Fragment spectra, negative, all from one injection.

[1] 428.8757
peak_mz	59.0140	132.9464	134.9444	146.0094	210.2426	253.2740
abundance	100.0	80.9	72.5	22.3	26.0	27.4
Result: Tentative composition C16H6BrCl2O5-. What was isolated is the M+2 isotope of that ion. Observed at 8.1 min. Energy setting: 77.

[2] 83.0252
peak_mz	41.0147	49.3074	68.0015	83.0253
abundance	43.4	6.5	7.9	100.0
label	-	-	C2N2O-•	C3H3N2O- (precursor)
Result: Ion C3H3N2O-, likely [M-H]- of C3H4N2O; structure open. Confidence 0.98. Observed at 8.1 min. Energy setting: 77.
Structure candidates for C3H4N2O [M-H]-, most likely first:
43% N-cyanoacetamide, CC(=O)NC#N
57% not listed

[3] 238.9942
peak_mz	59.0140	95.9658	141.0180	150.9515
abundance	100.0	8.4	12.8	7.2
label	C2H3O2-	-	-	-
Result: Tentative composition C11H8ClO2S-. Confidence 0.54. Observed at 8.1 min. Energy setting: 77.
Structure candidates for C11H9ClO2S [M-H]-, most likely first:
37% tianafac, Cc1c(CC(=O)O)sc2ccc(Cl)cc12
63% not listed

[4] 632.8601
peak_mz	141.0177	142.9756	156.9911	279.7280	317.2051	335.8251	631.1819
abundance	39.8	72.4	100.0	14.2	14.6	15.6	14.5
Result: Reads as salt cluster ion (C10H17O14SCl2Na4K2-). Confidence 0.80. Observed at 8.1 min. Energy setting: 77.

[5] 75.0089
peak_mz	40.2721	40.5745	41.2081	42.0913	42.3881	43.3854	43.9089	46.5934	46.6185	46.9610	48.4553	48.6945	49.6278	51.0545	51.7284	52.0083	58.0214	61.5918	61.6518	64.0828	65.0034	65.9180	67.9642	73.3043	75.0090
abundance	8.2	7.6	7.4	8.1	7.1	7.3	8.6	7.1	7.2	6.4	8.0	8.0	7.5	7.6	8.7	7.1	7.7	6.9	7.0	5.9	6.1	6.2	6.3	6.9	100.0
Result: Composition C2H3O3-; not identified further. Observed at 8.1 min. Energy setting: 77.

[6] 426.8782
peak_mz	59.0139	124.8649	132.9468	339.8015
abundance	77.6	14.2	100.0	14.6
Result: Likely inorganic or metal-containing ion. Confidence 0.65. Observed at 8.1 min. Energy setting: 77.

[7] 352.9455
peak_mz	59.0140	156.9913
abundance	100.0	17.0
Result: Reads as salt cluster ion (C6H12O10PK2-). Confidence 0.96. Observed at 8.1 min. Energy setting: 77.

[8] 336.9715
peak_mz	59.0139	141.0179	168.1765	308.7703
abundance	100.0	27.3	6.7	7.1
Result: Reads as salt cluster ion (C8H12O8NaK2-). This scan alone may not settle the call. Confidence 0.77. Observed at 8.1 min. Energy setting: 77.

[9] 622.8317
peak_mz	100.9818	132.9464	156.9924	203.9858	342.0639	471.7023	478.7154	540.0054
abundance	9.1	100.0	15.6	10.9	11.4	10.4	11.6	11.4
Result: Likely inorganic or metal-containing ion. Confidence 0.65. Observed at 8.1 min. Energy setting: 77.

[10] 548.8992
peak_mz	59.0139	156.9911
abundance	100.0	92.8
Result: Reads as salt cluster ion (C6H8O14F6P2Na3-). Confidence 0.80. Observed at 8.1 min. Energy setting: 77.

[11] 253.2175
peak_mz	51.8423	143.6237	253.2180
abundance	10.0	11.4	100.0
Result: Composition C16H29O2-; not identified further. This scan alone may not settle the call. Observed at 8.1 min. Energy setting: 77.

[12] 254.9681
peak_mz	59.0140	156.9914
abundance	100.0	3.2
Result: Reads as salt cluster ion (C6H9O6K2-). Confidence 0.97. Observed at 8.1 min. Energy setting: 77.

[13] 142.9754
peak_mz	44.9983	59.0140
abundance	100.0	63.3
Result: Reads as salt cluster ion (C3H4O4K-). Confidence 0.97. Observed at 8.1 min. Energy setting: 77.

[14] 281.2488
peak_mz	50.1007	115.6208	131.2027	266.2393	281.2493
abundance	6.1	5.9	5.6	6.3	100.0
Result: Composition C18H33O2-; not identified further. This scan alone may not settle the call. Observed at 8.1 min. Energy setting: 77.

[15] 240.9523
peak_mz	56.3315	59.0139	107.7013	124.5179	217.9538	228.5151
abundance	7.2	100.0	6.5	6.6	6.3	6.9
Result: Reads as salt cluster ion (C5H7O6K2-). This scan alone may not settle the call. Confidence 0.95. Observed at 8.1 min. Energy setting: 77.

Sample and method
Source: Escherichia coli
Instrument: Thermo Orbitrap Exploris 240
Time: 2 h
Material: bacterial cell pellet
Strain: clinical isolate
Dose: 4x MIC
Dataset: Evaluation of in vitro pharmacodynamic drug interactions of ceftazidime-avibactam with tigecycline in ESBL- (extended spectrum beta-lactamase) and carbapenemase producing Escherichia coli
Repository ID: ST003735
